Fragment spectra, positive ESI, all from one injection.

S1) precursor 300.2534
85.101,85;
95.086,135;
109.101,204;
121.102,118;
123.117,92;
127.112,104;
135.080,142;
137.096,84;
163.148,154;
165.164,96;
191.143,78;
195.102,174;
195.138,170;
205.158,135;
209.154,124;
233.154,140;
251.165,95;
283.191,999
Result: Ion formula probably C17H34NO3+. Some main peaks are unassigned, so the spectrum may be mixed. Elutes at 605 s.

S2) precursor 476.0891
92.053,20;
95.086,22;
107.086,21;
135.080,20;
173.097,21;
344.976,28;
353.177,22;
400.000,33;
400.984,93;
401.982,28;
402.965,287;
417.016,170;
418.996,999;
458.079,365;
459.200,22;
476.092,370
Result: Mass differences fit H2O to 458.079, C3H9N to 417.016. Elutes at 511 s.

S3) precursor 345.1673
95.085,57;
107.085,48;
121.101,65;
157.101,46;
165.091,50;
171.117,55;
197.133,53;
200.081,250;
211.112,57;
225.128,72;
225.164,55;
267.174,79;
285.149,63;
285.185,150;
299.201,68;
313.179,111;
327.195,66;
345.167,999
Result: Fragments with one fitting formula: 171.117 C13H15+, 157.101 C12H13+, 121.101 C9H13+, 107.085 C8H11+, 95.085 C7H11+. Elutes at 610 s.

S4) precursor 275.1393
80.948,25;
95.049,8 "C6H7O+";
157.047,9;
160.076,8 "C10H10NO+";
190.087,8 "C11H12NO2+ (loss of C4H7NO)";
210.951,8;
215.120,8;
216.102,13 "C13H14NO2+ (loss of C2H5NO)";
229.135,7;
230.117,26 "C14H16NO2+ (loss of CH3NO)";
231.113,12 "C13H15N2O2+ (loss of C2H4O)";
231.149,19 "C14H19N2O+ (loss of CO2)";
243.047,12;
247.156,11;
257.092,9;
257.130,22;
258.113,40 "C15H16NO3+ (loss of NH3)";
275.140,999 "precursor"
Result: Ion formula probably C15H19N2O3+. Elutes at 40 s.

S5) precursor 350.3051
79.055,121 "C6H7+";
81.070,351 "C6H9+";
83.086,106 "C6H11+";
85.101,545 "C6H13+";
89.060,708;
93.070,222 "C7H9+";
95.085,228 "C7H11+";
107.085,171 "C8H11+";
109.101,101 "C8H13+";
121.101,182 "C9H13+";
133.086,190;
135.117,129 "C10H15+";
149.133,131 "C11H17+";
151.096,999;
163.148,99 "C12H19+";
226.180,369 "C13H24NO2+";
315.269,128 "C22H35O+ (loss of H2O + NH3)";
333.273,430
Result: Ion formula probably C22H40NO2+. Elutes at 654 s.

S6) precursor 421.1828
157.101,88 "C12H13+";
173.096,85 "C12H13O+";
241.123,116;
255.138,96 "C17H19O2+";
269.117,92 "C17H17O3+";
283.134,106 "C18H19O3+";
297.149,84 "C19H21O3+";
301.145,95;
311.128,95 "C19H19O4+";
325.144,100 "C20H21O4+ (loss of H9NaO4)";
325.181,121;
329.144,89;
329.174,100 "C20H25O4+ (loss of H5NaO4)";
343.154,146 "C20H23O5+ (loss of H7NaO3)";
343.192,128;
371.185,90;
389.156,166 "C19H26NaO7+ (loss of CH4O)";
421.184,999 "precursor"
Result: Ion formula probably C20H30NaO8+. The call may need more than this one scan. Elutes at 504 s.
Structure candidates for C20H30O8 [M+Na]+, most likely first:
  bis[2-(2-ethoxyethoxy)ethyl] benzene-1,2-dicarboxylate, CCOCCOCCOC(=O)c1ccccc1C(=O)OCCOCCOCC, p=8%
  bis[2-(2-ethoxyethoxy)ethyl] benzene-1,3-dicarboxylate, CCOCCOCCOC(=O)c1cccc(C(=O)OCCOCCOCC)c1, p=4%
  bis[2-(2-ethoxyethoxy)ethyl] benzene-1,4-dicarboxylate, CCOCCOCCOC(=O)c1ccc(C(=O)OCCOCCOCC)cc1, p=4%
  not listed, p=84%

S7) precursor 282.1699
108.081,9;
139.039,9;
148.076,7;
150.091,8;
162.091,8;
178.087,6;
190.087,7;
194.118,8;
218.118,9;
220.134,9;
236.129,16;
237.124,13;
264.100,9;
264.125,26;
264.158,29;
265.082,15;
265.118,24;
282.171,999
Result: Likely formula C15H23NO4 ([M+H]+, ion C15H24NO4+). Elutes at 70 s.

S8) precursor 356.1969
211.087,165 "C13H11N2O+";
215.107,28;
219.102,25;
228.113,86 "C13H14N3O+";
233.117,30;
243.102,25;
255.077,185 "C14H11N2O3+";
261.112,37;
275.128,35;
279.122,33;
293.138,55;
303.123,26;
307.119,37;
312.207,999 "C19H26N3O+ (loss of CO2)";
321.133,89;
321.170,34;
339.144,74;
356.193,84 "precursor"
Result: Ion formula probably C20H26N3O3+. Elutes at 353 s.

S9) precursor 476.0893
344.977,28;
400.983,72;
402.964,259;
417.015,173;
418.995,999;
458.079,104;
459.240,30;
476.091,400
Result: Mass differences fit H2O to 458.079, C3H9N to 417.015. Elutes at 574 s.

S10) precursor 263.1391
95.085,10 "C7H11+";
160.112,14 "C11H14N+";
161.071,20 "C9H9N2O+";
175.075,12 "C11H11O2+ (loss of C3H8N2O)";
190.086,22 "C11H12NO2+ (loss of C3H7NO)";
200.107,11 "C13H14NO+ (loss of CH5NO2)";
202.086,11 "C12H12NO2+ (loss of C2H7NO)";
202.123,21 "C13H16NO+ (loss of CH3NO2)";
204.102,31 "C12H14NO2+ (loss of C2H5NO)";
217.061,12;
218.082,13 "C12H12NO3+ (loss of C2H7N)";
218.117,51 "C13H16NO2+ (loss of CH3NO)";
219.113,28 "C12H15N2O2+ (loss of C2H4O)";
219.150,14 "C13H19N2O+ (loss of CO2)";
245.093,34;
245.130,35;
246.113,67 "C14H16NO3+ (loss of NH3)";
263.140,999 "precursor"
Result: Likely formula C14H18N2O3 ([M+H]+, ion C14H19N2O3+). Elutes at 64 s.

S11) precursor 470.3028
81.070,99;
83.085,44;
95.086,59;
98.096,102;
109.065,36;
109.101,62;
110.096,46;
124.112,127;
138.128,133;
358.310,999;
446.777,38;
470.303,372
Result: Fragments with one fitting formula: 138.128 C9H16N+, 124.112 C8H14N+, 109.101 C8H13+, 98.096 C6H12N+, 95.086 C7H11+, 81.070 C6H9+. Formula candidates: C25H45NO5P+ 0.36. Elutes at 683 s.

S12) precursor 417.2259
81.070,57 "C6H9+";
95.086,92 "C7H11+";
105.070,58 "C8H9+";
107.086,85 "C8H11+";
119.085,76 "C9H11+";
121.101,80 "C9H13+";
123.117,53 "C9H15+";
157.101,65 "C12H13+";
159.117,70 "C12H15+";
171.117,90 "C13H15+";
177.092,64 "C11H13O2+";
223.148,57 "C17H19+";
283.167,53;
325.179,95 "C21H25O3+ (loss of C3H8O3)";
357.145,191;
385.200,130;
399.215,82;
417.226,999 "precursor"
Result: Ion formula C24H33O6+; adduct and structure open. This scan alone may not settle the call. Elutes at 622 s.

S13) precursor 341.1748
79.054,203 "C6H7+";
81.070,335 "C6H9+";
93.070,275 "C7H9+";
95.086,384 "C7H11+";
107.085,228 "C8H11+";
109.101,373 "C8H13+";
119.086,293 "C9H11+";
121.101,528 "C9H13+";
133.102,215 "C10H13+";
135.117,522 "C10H15+";
267.138,388 "C18H19O2+ (loss of C3H6O2)";
277.217,363;
281.154,257 "C19H21O2+ (loss of C2H4O2)";
296.295,212;
309.149,999 "C20H21O3+ (loss of CH4O)";
309.243,203;
323.200,274;
341.173,387 "precursor"
Result: Ion formula probably C21H25O4+. Elutes at 641 s.

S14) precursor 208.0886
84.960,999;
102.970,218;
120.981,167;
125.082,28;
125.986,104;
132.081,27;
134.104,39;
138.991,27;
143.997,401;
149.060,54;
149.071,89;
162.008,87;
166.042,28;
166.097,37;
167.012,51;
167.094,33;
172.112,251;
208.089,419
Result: Mass differences fit HCl to 172.112. Fragments with one fitting formula: 172.112 C12H14N+. Elutes at 626 s.

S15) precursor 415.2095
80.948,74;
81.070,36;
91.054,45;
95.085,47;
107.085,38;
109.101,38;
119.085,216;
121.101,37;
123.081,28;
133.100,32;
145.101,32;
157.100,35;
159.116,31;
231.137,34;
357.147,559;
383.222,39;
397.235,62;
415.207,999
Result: Fragments with one fitting formula: 145.101 C11H13+, 123.081 C8H11O+, 121.101 C9H13+, 119.085 C9H11+, 109.101 C8H13+, 95.085 C7H11+, 91.054 C7H7+, 81.070 C6H9+. Elutes at 634 s.

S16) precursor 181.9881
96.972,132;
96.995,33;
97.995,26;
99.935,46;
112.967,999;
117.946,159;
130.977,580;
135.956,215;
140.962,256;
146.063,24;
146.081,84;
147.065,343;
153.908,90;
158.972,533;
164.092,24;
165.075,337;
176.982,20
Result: Likely inorganic or metal-containing ion. Elutes at 35 s.

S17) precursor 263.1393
98.060,9 "C5H8NO+";
110.060,15 "C6H8NO+";
111.044,8 "C6H7O2+";
123.080,9 "C8H11O+";
124.076,8 "C7H10NO+";
180.902,16;
190.086,16 "C11H12NO2+ (loss of C3H7NO)";
191.094,11 "C11H13NO2+•";
202.123,15 "C13H16NO+ (loss of CH3NO2)";
204.103,23 "C12H14NO2+ (loss of C2H5NO)";
216.856,9;
218.118,43 "C13H16NO2+ (loss of CH3NO)";
219.113,12 "C12H15N2O2+ (loss of C2H4O)";
219.147,21;
245.093,12;
245.132,22;
246.112,90 "C14H16NO3+ (loss of NH3)";
263.140,999 "precursor"
Result: Ion formula probably C14H19N2O3+. Elutes at 40 s.

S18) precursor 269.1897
81.070,439 "C6H9+";
83.086,420 "C6H11+";
93.070,289 "C7H9+";
95.086,510 "C7H11+";
97.065,175 "C6H9O+";
97.101,407 "C7H13+";
107.085,313 "C8H11+";
109.101,311 "C8H13+";
111.117,156 "C8H15+";
121.101,468 "C9H13+";
123.117,273 "C9H15+";
135.117,481 "C10H15+";
149.133,310 "C11H17+";
163.148,281 "C12H19+";
213.127,246 "C15H17O+ (loss of C4H8)";
219.211,568;
237.221,347;
269.189,999 "precursor"
Result: Ion formula C19H25O+; adduct and structure open. Elutes at 651 s.

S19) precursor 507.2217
81.070,99 "C6H9+";
95.086,90 "C7H11+";
107.085,115 "C8H11+";
109.065,97 "C7H9O+";
109.101,75 "C8H13+";
133.065,78 "C9H9O+";
133.102,119 "C10H13+";
135.081,117 "C9H11O+";
149.096,85 "C10H13O+";
151.076,76 "C9H11O2+";
159.081,88 "C11H11O+";
187.111,81 "C13H15O+";
191.107,83 "C12H15O2+";
253.123,82 "C17H17O2+";
337.146,82;
351.158,93;
489.212,131 "C26H33O9+ (loss of H2O)";
507.220,999 "precursor"
Result: Ion formula probably C26H35O10+. Elutes at 489 s.
Structure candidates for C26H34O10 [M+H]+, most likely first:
  limonoic acid, CC1(C)OC(CC(=O)O)C2(CO)C1CC(=O)C1(C)C2CCC(C)(C(O)c2ccoc2)C12OC2C(=O)O, p=19%
  Isolimonic acid, CC1(C)OCC2(C(O)CC(=O)O)C1CC(=O)C1(C)C2CCC(C)(C(O)c2ccoc2)C12OC2C(=O)O, p=3%
  not listed, p=78%

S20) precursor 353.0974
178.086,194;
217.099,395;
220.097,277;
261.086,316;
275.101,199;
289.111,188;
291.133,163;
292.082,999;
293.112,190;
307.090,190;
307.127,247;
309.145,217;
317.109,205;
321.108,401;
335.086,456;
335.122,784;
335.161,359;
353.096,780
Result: Mass differences fit H2O to 335.086. Elutes at 179 s.

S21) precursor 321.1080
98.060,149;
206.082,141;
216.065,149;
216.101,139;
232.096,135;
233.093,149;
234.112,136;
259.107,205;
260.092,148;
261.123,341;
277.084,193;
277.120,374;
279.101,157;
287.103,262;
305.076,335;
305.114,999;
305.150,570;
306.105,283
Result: Ion formula probably C15H17N2O6+. Elutes at 61 s.

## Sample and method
Source given for the study: environmental samples
MS platform: Q Exactive
Sample: setting: Station M; extract: solid phase extraction (PPL), methanol; material: dissolved organic matter from seawater (PPL extract); method: C18 reverse phase, Q Exactive, positive ESI
Title: Lab ETNP 2017 and 2018
